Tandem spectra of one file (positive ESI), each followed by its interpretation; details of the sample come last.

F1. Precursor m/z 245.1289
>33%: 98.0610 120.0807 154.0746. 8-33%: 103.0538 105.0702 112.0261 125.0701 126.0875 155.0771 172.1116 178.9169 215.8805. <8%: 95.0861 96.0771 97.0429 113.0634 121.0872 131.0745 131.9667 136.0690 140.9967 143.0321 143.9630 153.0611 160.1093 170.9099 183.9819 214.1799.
Likely formula C14H16N2O2 ([M+H]+, ion C14H17N2O2+). Confidence 0.74. Observed at 280 s.
Peak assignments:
  95.0861 C7H11+
  98.0610 C5H8NO+
  103.0538 C8H7+
  105.0702 C8H9+
  120.0807 C8H10N+
  125.0701 C6H9N2O+
  172.1116 C12H14N+
Possible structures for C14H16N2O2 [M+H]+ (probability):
  cyclo(L-Phe-D-Pro), O=C1NC(Cc2ccccc2)C(=O)N2CCCC12: 25%
  none of these: 75%

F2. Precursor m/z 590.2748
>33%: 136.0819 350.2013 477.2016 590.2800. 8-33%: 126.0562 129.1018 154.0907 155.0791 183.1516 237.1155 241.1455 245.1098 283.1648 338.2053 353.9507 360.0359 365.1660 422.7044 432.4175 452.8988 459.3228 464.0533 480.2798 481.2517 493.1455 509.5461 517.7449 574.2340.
Likely formula C26H41N5O9 ([M+Na]+, ion C26H41N5NaO9+). Class: Polypeptides. Another ion of the same compound would help confirm this. Confidence 0.83. Observed at 306 s.
Peak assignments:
  126.0562 C6H8NO2+
  129.1018 C6H13N2O+
  237.1155 C14H13N4+
  360.0359 C14H11NNaO9+
  590.2800 C26H41N5NaO9+ precursor

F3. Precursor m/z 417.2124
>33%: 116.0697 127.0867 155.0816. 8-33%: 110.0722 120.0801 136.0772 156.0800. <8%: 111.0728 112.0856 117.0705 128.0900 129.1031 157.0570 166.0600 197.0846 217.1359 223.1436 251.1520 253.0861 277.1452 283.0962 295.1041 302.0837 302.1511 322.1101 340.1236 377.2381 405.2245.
Ion formula probably C21H29N4O5+. Confidence 0.58. Observed at 266 s.
Peak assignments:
  110.0722 C5H8N3+
  112.0856 C5H10N3+
  116.0697 C5H10NO2+
  120.0801 C8H10N+
  127.0867 C6H11N2O+
  136.0772 C8H10NO+
  155.0816 C7H11N2O2+
  156.0800 C11H10N+
  217.1359 C13H17N2O+
  223.1436 C12H19N2O2+
  253.0861 C16H13O3+
  302.1511 C16H20N3O3+
Possible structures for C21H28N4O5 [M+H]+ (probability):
  NC(Cc1ccccc1)C(=O)N1CCCC1C(=O)NCC(=O)N1CCCC1C(=O)O: 12%
  NCC(=O)N1CCCC1C(=O)NC(Cc1ccccc1)C(=O)N1CCCC1C(=O)O (in silico): 5%
  CC=C(NC(=O)C(C)N)C(=O)NC(Cc1ccccc1)C(=O)N1CCCC1C(=O)O (in silico): 4%
  none of these: 79%

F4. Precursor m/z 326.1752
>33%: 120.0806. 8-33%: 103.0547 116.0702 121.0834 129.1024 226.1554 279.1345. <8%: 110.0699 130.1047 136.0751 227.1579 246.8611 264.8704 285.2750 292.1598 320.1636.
Likely the lipid FA 11:4 amide of phenylalanine (C20H23NO3, [M+H]+). Confidence 0.74. Observed at 261 s.
Peak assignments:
  103.0547 C8H7+
  116.0702 C5H10NO2+
  120.0806 C8H10N+
  136.0751 C8H10NO+

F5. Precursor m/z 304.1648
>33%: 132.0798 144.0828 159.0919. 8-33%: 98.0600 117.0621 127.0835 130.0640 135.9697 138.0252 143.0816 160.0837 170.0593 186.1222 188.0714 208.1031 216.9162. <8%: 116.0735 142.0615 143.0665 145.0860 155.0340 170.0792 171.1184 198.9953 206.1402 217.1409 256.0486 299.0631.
Ion formula probably C16H22N3O3+. Confidence 0.63. Observed at 307 s.
Peak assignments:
  98.0600 C5H8NO+
  130.0640 C9H8N+
  132.0798 C9H10N+
  142.0615 C5H8N3O2+
  143.0816 C6H11N2O2+
  159.0919 C10H11N2+
  170.0593 C11H8NO+
  171.1184 C13H15+
  186.1222 C8H16N3O2+
  188.0714 C11H10NO2+
Possible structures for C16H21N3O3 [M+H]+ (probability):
  tryptophylvaline, CC(C)C(NC(=O)C(N)Cc1c[nH]c2ccccc12)C(=O)O: 29%
  CCCC(NC(=O)C(N)Cc1c[nH]c2ccccc12)C(=O)O (in silico): 4%
  none of these: 67%

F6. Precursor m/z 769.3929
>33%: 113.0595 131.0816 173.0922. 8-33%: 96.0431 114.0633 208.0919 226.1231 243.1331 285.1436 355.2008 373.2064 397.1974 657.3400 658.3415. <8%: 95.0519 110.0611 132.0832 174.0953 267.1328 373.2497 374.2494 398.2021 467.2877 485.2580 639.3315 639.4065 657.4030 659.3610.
Ion formula probably C35H57N6O13+. Confidence 0.70. Observed at 281 s.
Peak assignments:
  110.0611 C6H8NO+
  113.0595 C6H9O2+
  131.0816 C5H11N2O2+
  173.0922 C7H13N2O3+
  208.0919 C6H14N3O5+
  226.1231 C15H16NO+
  639.4065 C31H55N6O8+
Possible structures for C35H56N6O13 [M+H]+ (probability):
  desferricoprogen, CC(=O)NC(CCCN(O)C(=O)C=C(C)CCO)C(=O)OCCC(C)=CC(=O)N(O)CCCC1NC(=O)C(CCCN(O)C(=O)C=C(C)CCO)NC1=O: 36%
  CC(=O)NC(CCN(O)C(=O)C=C(C)CCO)CC(=O)OCCC(C)=CC(=O)N(O)CCCC1NC(=O)C(CCCN(O)C(=O)C=C(C)CCO)NC1=O: 7%
  none of these: 57%

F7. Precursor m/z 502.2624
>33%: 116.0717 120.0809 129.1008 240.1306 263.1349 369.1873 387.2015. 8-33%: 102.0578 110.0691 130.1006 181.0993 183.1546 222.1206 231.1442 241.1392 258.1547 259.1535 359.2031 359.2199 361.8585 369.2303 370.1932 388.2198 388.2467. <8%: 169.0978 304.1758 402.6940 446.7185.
Likely formula C25H35N5O6 ([M+H]+, ion C25H36N5O6+). This scan alone may not settle the call. Confidence 0.89. Observed at 261 s.
Peak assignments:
  116.0717 C5H10NO2+
  120.0809 C8H10N+
  169.0978 C8H13N2O2+
  222.1206 C6H16N5O4+
  231.1442 C9H19N4O3+
  240.1306 C6H18N5O5+
  241.1392 C8H21N2O6+
  258.1547 C10H20N5O3+
  263.1349 C9H19N4O5+
  387.2015 C20H27N4O4+
Possible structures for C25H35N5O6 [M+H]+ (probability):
  NCCCCC(NC(=O)C1CCC(=O)N1)C(=O)NC(Cc1ccccc1)C(=O)N1CCCC1C(=O)O (in silico): 18%
  none of these: 82%

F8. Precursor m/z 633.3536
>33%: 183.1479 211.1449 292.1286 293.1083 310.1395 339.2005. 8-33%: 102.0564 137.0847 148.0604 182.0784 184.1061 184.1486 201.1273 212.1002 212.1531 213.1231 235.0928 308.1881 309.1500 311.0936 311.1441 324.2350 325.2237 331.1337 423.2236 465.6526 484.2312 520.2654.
Likely formula C31H48N6O8 ([M+H]+, ion C31H49N6O8+). This scan alone may not settle the call. Confidence 0.84. Observed at 288 s.
Peak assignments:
  102.0564 C4H8NO2+
  182.0784 C4H12N3O5+
  201.1273 C14H17O+
  211.1449 C11H19N2O2+
  213.1231 C10H17N2O3+
  484.2312 C27H34NO7+
  520.2654 C26H38N3O8+

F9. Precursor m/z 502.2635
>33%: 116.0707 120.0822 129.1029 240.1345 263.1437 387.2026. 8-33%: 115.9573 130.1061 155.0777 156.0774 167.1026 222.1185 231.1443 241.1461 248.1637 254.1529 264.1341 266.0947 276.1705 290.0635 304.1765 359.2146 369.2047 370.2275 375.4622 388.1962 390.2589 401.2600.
Likely formula C25H35N5O6 ([M+H]+, ion C25H36N5O6+). This scan alone may not settle the call. Confidence 0.89. Observed at 261 s.
Peak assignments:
  116.0707 C5H10NO2+
  120.0822 C8H10N+
  129.1029 C6H13N2O+
  156.0774 C6H10N3O2+
  167.1026 C5H15N2O4+
  222.1185 C6H16N5O4+
  231.1443 C9H19N4O3+
  240.1345 C11H18N3O3+
  248.1637 C15H22NO2+
  263.1437 C19H19O+
  264.1341 C13H18N3O3+
  276.1705 C15H22N3O2+
  290.0635 C14H12NO6+
  370.2275 C20H28N5O2+
  387.2026 C20H27N4O4+
  388.1962 C19H26N5O4+
Possible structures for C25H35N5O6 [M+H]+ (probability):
  NCCCCC(NC(=O)C1CCC(=O)N1)C(=O)NC(Cc1ccccc1)C(=O)N1CCCC1C(=O)O (in silico): 18%
  none of these: 82%

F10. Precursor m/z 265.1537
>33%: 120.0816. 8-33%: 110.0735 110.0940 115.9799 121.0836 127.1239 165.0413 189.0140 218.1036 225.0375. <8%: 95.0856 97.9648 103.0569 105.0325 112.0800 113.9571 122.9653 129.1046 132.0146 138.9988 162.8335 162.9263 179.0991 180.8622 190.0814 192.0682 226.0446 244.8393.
[M+H]+ of C14H20N2O3; a weak lead is Phenylalanylvaline, CC(C)C(NC(=O)C(N)Cc1ccccc1)C(=O)O or something close to it. Confidence 0.58. Observed at 280 s.
Peak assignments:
  95.0856 C7H11+
  105.0325 C7H5O+
  120.0816 C8H10N+
  127.1239 C7H15N2+
Possible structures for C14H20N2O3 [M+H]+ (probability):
  Phenylalanylvaline, CC(C)C(NC(=O)C(N)Cc1ccccc1)C(=O)O: 14%
  none of these: 86%

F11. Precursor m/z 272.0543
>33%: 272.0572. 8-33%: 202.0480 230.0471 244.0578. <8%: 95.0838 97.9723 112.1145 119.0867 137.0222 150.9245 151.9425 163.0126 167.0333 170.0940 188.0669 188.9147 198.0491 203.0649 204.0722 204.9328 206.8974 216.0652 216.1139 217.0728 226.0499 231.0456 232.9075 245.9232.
Ion formula probably C14H10NO5+. Observed at 315 s.

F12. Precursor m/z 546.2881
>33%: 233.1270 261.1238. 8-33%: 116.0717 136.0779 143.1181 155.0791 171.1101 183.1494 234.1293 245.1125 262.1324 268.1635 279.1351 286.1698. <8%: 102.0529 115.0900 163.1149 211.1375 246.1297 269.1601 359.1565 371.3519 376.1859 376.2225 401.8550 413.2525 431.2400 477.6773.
[M+H]+ of C27H39N5O7; a weak lead is CC(N)C(=O)NC(C(=O)N1CCCC1C(=O)NC(Cc1ccc(O)cc1)C(=O)N1CCCC1C(=O)O)C(C)C or something close to it. Class: Polypeptides. This scan alone may not settle the call. Confidence 0.58. Observed at 262 s.
Peak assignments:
  116.0717 C5H10NO2+
  143.1181 C7H15N2O+
  183.1494 C10H19N2O+
  245.1125 C10H17N2O5+
  246.1297 C18H16N+
  261.1238 C14H17N2O3+
  286.1698 C8H24N5O6+
Possible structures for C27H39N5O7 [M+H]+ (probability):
  CC(N)C(=O)NC(C(=O)N1CCCC1C(=O)NC(Cc1ccc(O)cc1)C(=O)N1CCCC1C(=O)O)C(C)C: 58%
  none of these: 42%

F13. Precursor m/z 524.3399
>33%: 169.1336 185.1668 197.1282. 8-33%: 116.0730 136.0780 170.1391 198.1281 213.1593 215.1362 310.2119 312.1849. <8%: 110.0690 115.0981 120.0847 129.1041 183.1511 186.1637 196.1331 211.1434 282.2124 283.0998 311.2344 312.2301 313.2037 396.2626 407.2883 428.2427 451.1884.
[M+H]+ of C26H45N5O6; a weak lead is CC(C)CC(NC(=O)C(N)C(C)C)C(=O)N1CCCC1C(=O)NC(C(=O)N1CCCC1C(=O)O)C(C)C or something close to it. Class: Polypeptides. This scan alone may not settle the call. Confidence 0.50. Observed at 303 s.
Peak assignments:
  129.1041 C6H13N2O+
  169.1336 C9H17N2O+
  185.1668 C10H21N2O+
  197.1282 C10H17N2O2+
  198.1281 C14H16N+
  211.1434 C11H19N2O2+
  213.1593 C11H21N2O2+
  282.2124 C10H28N5O4+
  312.1849 C10H26N5O6+
Possible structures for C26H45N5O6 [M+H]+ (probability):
  CC(C)CC(NC(=O)C(N)C(C)C)C(=O)N1CCCC1C(=O)NC(C(=O)N1CCCC1C(=O)O)C(C)C: 36%
  CCC(C)C(NC(=O)C(N)C(C)C)C(=O)N1CCCC1C(=O)NC(C(=O)N1CCCC1C(=O)O)C(C)C (in silico): 4%
  none of these: 60%

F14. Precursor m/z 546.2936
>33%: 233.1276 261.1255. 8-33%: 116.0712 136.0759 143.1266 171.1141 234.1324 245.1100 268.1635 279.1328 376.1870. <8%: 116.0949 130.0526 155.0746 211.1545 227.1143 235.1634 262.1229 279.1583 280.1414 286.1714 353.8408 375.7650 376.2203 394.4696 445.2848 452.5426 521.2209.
[M+H]+ of C27H39N5O7; a weak lead is CC(N)C(=O)NC(C(=O)N1CCCC1C(=O)NC(Cc1ccc(O)cc1)C(=O)N1CCCC1C(=O)O)C(C)C or something close to it. Class: Polypeptides. Confidence 0.59. Observed at 261 s.
Peak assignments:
  116.0712 C5H10NO2+
  136.0759 C8H10NO+
  171.1141 C8H15N2O2+
  211.1545 C10H19N4O+
  233.1276 C13H17N2O2+
  262.1229 C18H16NO+
Possible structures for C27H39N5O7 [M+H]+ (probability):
  CC(N)C(=O)NC(C(=O)N1CCCC1C(=O)NC(Cc1ccc(O)cc1)C(=O)N1CCCC1C(=O)O)C(C)C: 59%
  none of these: 41%

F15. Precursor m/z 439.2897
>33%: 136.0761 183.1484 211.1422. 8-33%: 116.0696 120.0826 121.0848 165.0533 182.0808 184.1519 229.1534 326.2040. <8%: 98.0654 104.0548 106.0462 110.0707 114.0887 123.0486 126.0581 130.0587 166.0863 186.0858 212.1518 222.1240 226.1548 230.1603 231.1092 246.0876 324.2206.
Likely formula C22H38N4O5 ([M+H]+, ion C22H39N4O5+). This scan alone may not settle the call. Confidence 0.78. Observed at 307 s.
Peak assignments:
  116.0696 C5H10NO2+
  120.0826 C8H10N+
  136.0761 C8H10NO+
  166.0863 C9H12NO2+
  182.0808 C9H12NO3+
  183.1484 C10H19N2O+
  186.0858 C7H12N3O3+
  226.1548 C11H20N3O2+
  229.1534 C11H21N2O3+
  231.1092 C8H15N4O4+
  326.2040 C16H28N3O4+

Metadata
Sample origin: Penicillium solitum
Instrument: compact
Preparation in this study: Cultures grown on Cheese Curd Agar, extracted with acetonitrile, analysed by LC-MS/MS on a Bruker compact instrument.
Method: LC-MS/MS, Bruker compact
Extract: acetonitrile
Medium: Cheese Curd Agar
Genotype: laeA knockout
Data set: 20200304 WT laeA P.solitum extracts
Keywords: fungi, laeA
